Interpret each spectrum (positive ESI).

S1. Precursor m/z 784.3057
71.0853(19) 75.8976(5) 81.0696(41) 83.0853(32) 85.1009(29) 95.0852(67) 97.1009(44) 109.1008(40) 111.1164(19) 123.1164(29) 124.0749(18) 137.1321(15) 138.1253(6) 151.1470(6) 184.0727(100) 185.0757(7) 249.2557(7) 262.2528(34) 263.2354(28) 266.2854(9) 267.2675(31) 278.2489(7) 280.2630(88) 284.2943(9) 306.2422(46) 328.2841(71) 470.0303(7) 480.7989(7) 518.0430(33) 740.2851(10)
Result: Low-mass fragments fit 137.1321 C10H17+, 123.1164 C9H15+, 111.1164 C8H15+, 109.1008 C8H13+, 97.1009 C7H13+, 95.0852 C7H11+, 85.1009 C6H13+, 83.0853 C6H11+, 81.0696 C6H9+, 71.0853 C5H11+. Observed at 19.7 min.

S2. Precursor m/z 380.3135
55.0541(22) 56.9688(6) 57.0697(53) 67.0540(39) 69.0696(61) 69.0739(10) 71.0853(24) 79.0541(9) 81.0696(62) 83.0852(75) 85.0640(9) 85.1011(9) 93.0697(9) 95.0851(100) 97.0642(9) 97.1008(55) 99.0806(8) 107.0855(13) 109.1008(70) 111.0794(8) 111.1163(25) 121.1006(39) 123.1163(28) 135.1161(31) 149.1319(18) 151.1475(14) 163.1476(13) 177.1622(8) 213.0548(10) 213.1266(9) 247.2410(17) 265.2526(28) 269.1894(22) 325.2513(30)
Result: Best ion formula, uncertain: C21H43NNaO3+. This ion alone may not settle the call. (p = 0.67). Observed at 19.8 min.
Fragment ions: m/z 55.0541 C4H7+ | m/z 57.0697 C4H9+ | m/z 67.0540 C5H7+ | m/z 69.0696 C5H9+ | m/z 71.0853 C5H11+ | m/z 79.0541 C6H7+ | m/z 81.0696 C6H9+ | m/z 83.0852 C6H11+ | m/z 85.0640 C5H9O+ | m/z 85.1011 C6H13+ | m/z 93.0697 C7H9+ | m/z 95.0851 C7H11+ | m/z 97.0642 C6H9O+ | m/z 97.1008 C7H13+ | m/z 99.0806 C6H11O+ | m/z 107.0855 C8H11+ | m/z 109.1008 C8H13+ | m/z 111.0794 C7H11O+ | m/z 111.1163 C8H15+ | m/z 121.1006 C9H13+ | m/z 123.1163 C9H15+ | m/z 135.1161 C10H15+ | m/z 149.1319 C11H17+ | m/z 151.1475 C11H19+ | m/z 163.1476 C12H19+ | m/z 247.2410 C18H31+ | m/z 265.2526 C18H33O+

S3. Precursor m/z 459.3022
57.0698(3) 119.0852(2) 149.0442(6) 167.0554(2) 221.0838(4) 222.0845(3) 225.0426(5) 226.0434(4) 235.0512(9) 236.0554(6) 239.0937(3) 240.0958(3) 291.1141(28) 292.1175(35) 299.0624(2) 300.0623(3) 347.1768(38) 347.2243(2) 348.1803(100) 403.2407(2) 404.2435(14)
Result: Best ion formula, uncertain: C28H44O3P+. This scan alone may not settle the call. Some main peaks are unassigned, so the spectrum may be mixed. Observed at 19.8 min.

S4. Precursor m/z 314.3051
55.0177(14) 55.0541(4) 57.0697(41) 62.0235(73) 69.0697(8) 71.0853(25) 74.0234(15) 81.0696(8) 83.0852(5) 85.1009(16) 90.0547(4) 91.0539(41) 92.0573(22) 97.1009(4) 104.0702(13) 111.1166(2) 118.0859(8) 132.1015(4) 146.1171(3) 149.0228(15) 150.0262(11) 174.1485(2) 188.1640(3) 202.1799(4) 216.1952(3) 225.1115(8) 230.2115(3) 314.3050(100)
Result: Likely formula C19H39NO2 ([M+H]+, ion C19H40NO2+). (p = 0.85). Observed at 19.8 min.
Fragment ions: m/z 55.0177 C3H3O+ | m/z 55.0541 C4H7+ | m/z 57.0697 C4H9+ | m/z 62.0235 CH4NO2+ | m/z 69.0697 C5H9+ | m/z 71.0853 C5H11+ | m/z 74.0234 C2H4NO2+ | m/z 81.0696 C6H9+ | m/z 83.0852 C6H11+ | m/z 85.1009 C6H13+ | m/z 90.0547 C3H8NO2+ | m/z 91.0539 C7H7+ | m/z 97.1009 C7H13+ | m/z 104.0702 C4H10NO2+ | m/z 118.0859 C5H12NO2+ | m/z 132.1015 C6H14NO2+ | m/z 188.1640 C10H22NO2+ | m/z 202.1799 C11H24NO2+ | m/z 216.1952 C12H26NO2+ (C7H14 lost) | m/z 314.3050 precursor

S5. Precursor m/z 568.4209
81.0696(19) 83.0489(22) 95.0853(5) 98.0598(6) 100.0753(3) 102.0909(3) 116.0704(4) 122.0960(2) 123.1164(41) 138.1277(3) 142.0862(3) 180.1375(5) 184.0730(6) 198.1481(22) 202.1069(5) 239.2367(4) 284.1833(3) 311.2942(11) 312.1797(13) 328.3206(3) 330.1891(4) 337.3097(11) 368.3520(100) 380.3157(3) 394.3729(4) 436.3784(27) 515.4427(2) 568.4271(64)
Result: Formula candidates: C32H58NO7+ (score 0.85, explains 97%). Under C32H58NO7+: fragment formulas: 436.3784 C27H50NO3+, 368.3520 C23H46NO2+, 337.3097 C22H41O2+, 330.1891 C16H28NO6+, 312.1797 C16H26NO5+, 311.2942 C20H39O2+, 239.2367 C16H31O+, 202.1069 C9H16NO4+, 198.1481 C11H20NO2+, 180.1375 C11H18NO+, 123.1164 C9H15+, 116.0704 C5H10NO2+, 98.0598 C5H8NO+, 95.0853 C7H11+, 83.0489 C5H7O+, 81.0696 C6H9+. Precursor loses C5H8O4 to 436.3784. Observed at 19.8 min.

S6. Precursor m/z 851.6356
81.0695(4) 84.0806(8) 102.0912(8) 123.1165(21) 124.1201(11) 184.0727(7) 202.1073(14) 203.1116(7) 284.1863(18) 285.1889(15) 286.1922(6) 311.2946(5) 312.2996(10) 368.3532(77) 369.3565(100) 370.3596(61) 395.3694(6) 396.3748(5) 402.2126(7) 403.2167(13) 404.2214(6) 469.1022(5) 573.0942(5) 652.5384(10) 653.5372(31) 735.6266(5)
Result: Low-mass fragments fit 123.1165 C9H15+, 102.0912 C5H12NO+, 84.0806 C5H10N+. Observed at 19.8 min.

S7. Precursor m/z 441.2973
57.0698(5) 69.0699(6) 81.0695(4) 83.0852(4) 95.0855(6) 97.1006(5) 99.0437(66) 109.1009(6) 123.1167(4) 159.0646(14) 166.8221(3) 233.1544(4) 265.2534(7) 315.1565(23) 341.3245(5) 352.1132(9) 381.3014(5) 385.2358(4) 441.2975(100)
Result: Best ion formula, uncertain: C26H42NaO4+. This spectrum alone may not be enough to confirm it. (p = 0.65). Observed at 19.8 min.
Candidates for C26H42O4 [M+Na]+, with the chance of each: Diisononyl phthalate, CC(C)CCCCCCOC(=O)c1ccccc1C(=O)OCCCCCCC(C)C: 0.47 | not listed: 0.53
Fragment ions: m/z 57.0698 C4H9+ | m/z 69.0699 C5H9+ | m/z 81.0695 C6H9+ | m/z 83.0852 C6H11+ | m/z 95.0855 C7H11+ | m/z 97.1006 C7H13+ | m/z 99.0437 C5H7O2+ | m/z 109.1009 C8H13+ | m/z 123.1167 C9H15+ | m/z 159.0646 C7H11O4+ | m/z 315.1565 C17H24NaO4+ | m/z 441.2975 precursor

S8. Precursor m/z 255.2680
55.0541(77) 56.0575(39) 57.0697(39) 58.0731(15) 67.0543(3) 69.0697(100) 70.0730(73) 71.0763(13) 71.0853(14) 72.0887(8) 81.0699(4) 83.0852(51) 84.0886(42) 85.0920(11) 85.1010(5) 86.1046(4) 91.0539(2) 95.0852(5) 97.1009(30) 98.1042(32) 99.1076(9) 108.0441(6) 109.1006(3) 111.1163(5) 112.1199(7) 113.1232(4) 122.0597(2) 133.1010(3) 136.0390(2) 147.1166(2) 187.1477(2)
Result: Best ion formula, uncertain: C17H35O+. (p = 0.77). Observed at 19.8 min.
Fragment ions: m/z 55.0541 C4H7+ | m/z 57.0697 C4H9+ | m/z 69.0697 C5H9+ | m/z 71.0853 C5H11+ | m/z 81.0699 C6H9+ | m/z 83.0852 C6H11+ | m/z 85.1010 C6H13+ | m/z 95.0852 C7H11+ | m/z 97.1009 C7H13+ | m/z 111.1163 C8H15+

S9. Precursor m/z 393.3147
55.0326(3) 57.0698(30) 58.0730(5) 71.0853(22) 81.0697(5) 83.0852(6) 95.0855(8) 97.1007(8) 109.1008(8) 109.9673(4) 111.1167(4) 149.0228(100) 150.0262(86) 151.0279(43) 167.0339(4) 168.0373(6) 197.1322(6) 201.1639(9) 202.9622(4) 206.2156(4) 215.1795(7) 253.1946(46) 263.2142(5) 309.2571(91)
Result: Low-mass fragments fit 109.1008 C8H13+, 97.1007 C7H13+, 95.0855 C7H11+, 83.0852 C6H11+, 81.0697 C6H9+, 71.0853 C5H11+, 57.0698 C4H9+. Observed at 19.8 min.

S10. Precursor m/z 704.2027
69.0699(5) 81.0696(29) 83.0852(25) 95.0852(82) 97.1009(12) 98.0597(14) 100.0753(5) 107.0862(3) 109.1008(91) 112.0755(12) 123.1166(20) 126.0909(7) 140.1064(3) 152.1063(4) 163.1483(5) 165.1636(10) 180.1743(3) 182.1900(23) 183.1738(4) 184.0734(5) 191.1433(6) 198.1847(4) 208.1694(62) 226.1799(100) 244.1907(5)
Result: Low-mass fragments fit 165.1636 C12H21+, 126.0909 C7H12NO+, 123.1166 C9H15+, 112.0755 C6H10NO+, 109.1008 C8H13+, 98.0597 C5H8NO+, 97.1009 C7H13+, 95.0852 C7H11+, 83.0852 C6H11+, 81.0696 C6H9+, 69.0699 C5H9+. Observed at 19.8 min.

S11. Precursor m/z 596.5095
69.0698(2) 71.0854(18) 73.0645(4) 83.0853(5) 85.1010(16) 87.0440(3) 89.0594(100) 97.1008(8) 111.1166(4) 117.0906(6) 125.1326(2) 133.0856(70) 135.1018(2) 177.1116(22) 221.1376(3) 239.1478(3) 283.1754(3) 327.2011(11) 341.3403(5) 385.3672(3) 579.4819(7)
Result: [M+NH4]+ of C32H66O8; a weak lead is CCCCCCCCCCCCCCCCCCOCCOCCOCCOCCOCCOCCOCCO or something close to it. (p = 0.50). Observed at 19.8 min.
Candidates for C32H66O8 [M+NH4]+, with the chance of each: CCCCCCCCCCCCCCCCCCOCCOCCOCCOCCOCCOCCOCCO: 0.50 | not listed: 0.50
Fragment ions: m/z 71.0854 C5H11+ | m/z 73.0645 C4H9O+ | m/z 83.0853 C6H11+ | m/z 85.1010 C6H13+ | m/z 97.1008 C7H13+ | m/z 111.1166 C8H15+ | m/z 117.0906 C6H13O2+ | m/z 327.2011 C14H31O8+ | m/z 579.4819 C32H67O8+ (NH3 lost)

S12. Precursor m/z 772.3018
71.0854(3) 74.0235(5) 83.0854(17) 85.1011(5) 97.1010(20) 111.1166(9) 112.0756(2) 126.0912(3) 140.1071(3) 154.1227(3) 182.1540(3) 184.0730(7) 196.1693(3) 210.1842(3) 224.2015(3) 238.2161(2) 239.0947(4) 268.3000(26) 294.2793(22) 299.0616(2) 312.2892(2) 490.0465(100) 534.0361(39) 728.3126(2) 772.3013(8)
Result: Low-mass fragments fit 111.1166 C8H15+, 97.1010 C7H13+, 85.1011 C6H13+, 83.0854 C6H11+, 74.0235 C2H4NO2+. Observed at 19.9 min.

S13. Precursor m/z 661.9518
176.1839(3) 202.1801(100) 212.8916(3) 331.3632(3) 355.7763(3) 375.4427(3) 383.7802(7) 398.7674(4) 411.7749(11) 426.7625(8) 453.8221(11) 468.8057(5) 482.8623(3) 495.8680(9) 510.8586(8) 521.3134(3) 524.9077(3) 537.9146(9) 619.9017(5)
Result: Likely inorganic or metal-containing ion. (p = 0.80). Observed at 19.9 min.

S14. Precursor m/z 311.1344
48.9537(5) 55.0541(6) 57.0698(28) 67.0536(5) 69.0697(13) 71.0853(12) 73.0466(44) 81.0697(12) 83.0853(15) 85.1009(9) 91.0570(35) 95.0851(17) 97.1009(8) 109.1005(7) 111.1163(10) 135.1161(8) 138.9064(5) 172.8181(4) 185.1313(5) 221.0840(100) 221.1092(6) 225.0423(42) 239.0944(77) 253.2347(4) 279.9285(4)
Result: Likely siloxane background ion. (p = 0.95). Observed at 19.9 min.

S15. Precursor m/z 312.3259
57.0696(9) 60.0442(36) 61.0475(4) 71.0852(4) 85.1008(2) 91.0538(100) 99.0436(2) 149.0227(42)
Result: Likely formula C20H41NO ([M+H]+, ion C20H42NO+). Observed at 19.9 min.

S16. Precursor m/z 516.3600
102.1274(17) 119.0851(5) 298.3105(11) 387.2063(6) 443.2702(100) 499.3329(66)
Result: Formula candidates: C32H51ClNO2+ (score 0.25, explains 91%). Precursor loses NH3 to 499.3329. Low-mass fragments fit 119.0851 C9H11+, 102.1274 C6H16N+. Observed at 19.9 min.

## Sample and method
Species: Homo sapiens
MS platform: Orbitrap Eclipse
This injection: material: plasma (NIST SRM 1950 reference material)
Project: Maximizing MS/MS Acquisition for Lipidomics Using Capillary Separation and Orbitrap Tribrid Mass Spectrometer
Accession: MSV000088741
